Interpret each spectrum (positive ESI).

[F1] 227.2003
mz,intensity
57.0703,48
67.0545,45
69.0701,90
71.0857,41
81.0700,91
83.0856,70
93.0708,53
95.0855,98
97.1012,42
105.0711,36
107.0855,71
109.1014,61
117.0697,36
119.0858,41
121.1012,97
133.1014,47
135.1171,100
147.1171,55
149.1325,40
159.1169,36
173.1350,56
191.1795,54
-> Ion formula C14H27O2+; adduct and structure open. Observed at 299 s.
Peak assignments: m/z 57.0703 C4H9+ loss of C10H18O2; m/z 67.0545 C5H7+ loss of C9H20O2; m/z 69.0701 C5H9+ loss of C9H18O2; m/z 71.0857 C5H11+ loss of C9H16O2; m/z 81.0700 C6H9+ loss of C8H18O2; m/z 83.0856 C6H11+ loss of C8H16O2; m/z 93.0708 C7H9+ loss of C7H18O2; m/z 95.0855 C7H11+ loss of C7H16O2; m/z 97.1012 C7H13+ loss of C7H14O2; m/z 107.0855 C8H11+ loss of C6H16O2; m/z 109.1014 C8H13+ loss of C6H14O2; m/z 119.0858 C9H11+ loss of C5H16O2; m/z 121.1012 C9H13+ loss of C5H14O2; m/z 147.1171 C11H15+ loss of C3H12O2; m/z 149.1325 C11H17+ loss of C3H10O2; m/z 191.1795 C14H23+ loss of 2 H2O

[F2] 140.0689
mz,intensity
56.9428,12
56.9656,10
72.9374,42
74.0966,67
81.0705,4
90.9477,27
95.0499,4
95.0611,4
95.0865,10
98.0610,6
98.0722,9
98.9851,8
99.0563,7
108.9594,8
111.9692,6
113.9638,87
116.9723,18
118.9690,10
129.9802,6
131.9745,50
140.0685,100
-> Best ion formula, uncertain: C5H11NNaO2+. The call may need more than this one scan. Some main peaks are unassigned, so the spectrum may be mixed. Observed at 285 s.

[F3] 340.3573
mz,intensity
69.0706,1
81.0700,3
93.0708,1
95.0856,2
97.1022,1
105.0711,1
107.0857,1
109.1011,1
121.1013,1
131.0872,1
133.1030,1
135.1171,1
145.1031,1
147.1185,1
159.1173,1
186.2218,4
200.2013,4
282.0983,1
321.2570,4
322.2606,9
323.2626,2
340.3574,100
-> Ion formula C22H46NO+; adduct and structure open. Observed at 298 s.

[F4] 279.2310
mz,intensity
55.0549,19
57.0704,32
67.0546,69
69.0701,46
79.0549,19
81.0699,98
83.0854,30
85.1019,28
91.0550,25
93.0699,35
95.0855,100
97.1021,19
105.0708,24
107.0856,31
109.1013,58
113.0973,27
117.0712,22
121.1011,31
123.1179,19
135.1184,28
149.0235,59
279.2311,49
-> Tentatively the lipid FA 18:2;O (C18H32O3, [M+H-H2O]+). Observed at 276 s.
Peak assignments: m/z 55.0549 C4H7+; m/z 57.0704 C4H9+; m/z 67.0546 C5H7+; m/z 69.0701 C5H9+; m/z 79.0549 C6H7+; m/z 81.0699 C6H9+ loss of C12H22O2; m/z 83.0854 C6H11+ loss of C12H20O2; m/z 85.1019 C6H13+ loss of C12H18O2; m/z 91.0550 C7H7+ loss of C11H24O2; m/z 93.0699 C7H9+ loss of C11H22O2; m/z 95.0855 C7H11+ loss of C11H20O2; m/z 97.1021 C7H13+ loss of C11H18O2; m/z 105.0708 C8H9+ loss of C10H22O2; m/z 107.0856 C8H11+ loss of C10H20O2; m/z 109.1013 C8H13+ loss of C10H18O2; m/z 121.1011 C9H13+ loss of C9H18O2; m/z 279.2311 C18H31O2+ (precursor)

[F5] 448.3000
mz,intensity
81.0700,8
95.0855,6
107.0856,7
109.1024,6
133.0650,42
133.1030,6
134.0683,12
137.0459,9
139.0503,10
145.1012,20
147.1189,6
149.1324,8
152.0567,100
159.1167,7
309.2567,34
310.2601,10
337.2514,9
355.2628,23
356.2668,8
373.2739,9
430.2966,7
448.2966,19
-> Low-mass fragments fit 159.1167 C12H15+, 149.1324 C11H17+, 145.1012 C11H13+, 139.0503 C6H7N2O2+, 107.0856 C8H11+, 95.0855 C7H11+, 81.0700 C6H9+. Observed at 254 s.

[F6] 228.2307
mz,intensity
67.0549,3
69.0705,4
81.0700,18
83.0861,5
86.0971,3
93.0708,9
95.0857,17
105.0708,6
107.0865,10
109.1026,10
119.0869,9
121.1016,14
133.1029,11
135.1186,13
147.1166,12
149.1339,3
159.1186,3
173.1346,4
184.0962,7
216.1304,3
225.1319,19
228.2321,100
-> Best ion formula, uncertain: C14H30NO+. A better scan would help confirm this. Observed at 284 s.

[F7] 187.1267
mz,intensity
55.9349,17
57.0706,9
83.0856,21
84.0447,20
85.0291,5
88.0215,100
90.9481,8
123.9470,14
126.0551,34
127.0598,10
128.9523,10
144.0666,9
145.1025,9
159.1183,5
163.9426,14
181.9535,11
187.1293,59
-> Low-mass fragments fit 83.0856 C6H11+, 57.0706 C4H9+. Observed at 263 s.

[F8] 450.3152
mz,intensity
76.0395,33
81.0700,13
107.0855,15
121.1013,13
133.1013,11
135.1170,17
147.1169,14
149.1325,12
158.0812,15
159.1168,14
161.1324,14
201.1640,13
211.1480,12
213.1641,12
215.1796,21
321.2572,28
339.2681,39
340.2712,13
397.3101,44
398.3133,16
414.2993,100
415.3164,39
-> Low-mass fragments fit 161.1324 C12H17+, 159.1168 C12H15+, 149.1325 C11H17+, 147.1169 C11H15+, 135.1170 C10H15+, 133.1013 C10H13+, 121.1013 C9H13+, 107.0855 C8H11+, 81.0700 C6H9+, 76.0395 C2H6NO2+. Observed at 273 s.

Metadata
Organism or sample type: Mus musculus
MS platform: Q Exactive
Study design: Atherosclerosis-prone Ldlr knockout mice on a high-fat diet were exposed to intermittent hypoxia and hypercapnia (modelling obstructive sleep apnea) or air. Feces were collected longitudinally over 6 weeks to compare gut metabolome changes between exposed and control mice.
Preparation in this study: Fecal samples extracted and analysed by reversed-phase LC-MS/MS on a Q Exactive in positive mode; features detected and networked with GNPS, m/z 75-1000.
Genotype: Ldlr knockout
Method: RPLC positive mode Q Exactive
Material: feces
Medium: high-fat diet
Health: healthy
Time: age 14.5 weeks
Treatment: air (control)
Project: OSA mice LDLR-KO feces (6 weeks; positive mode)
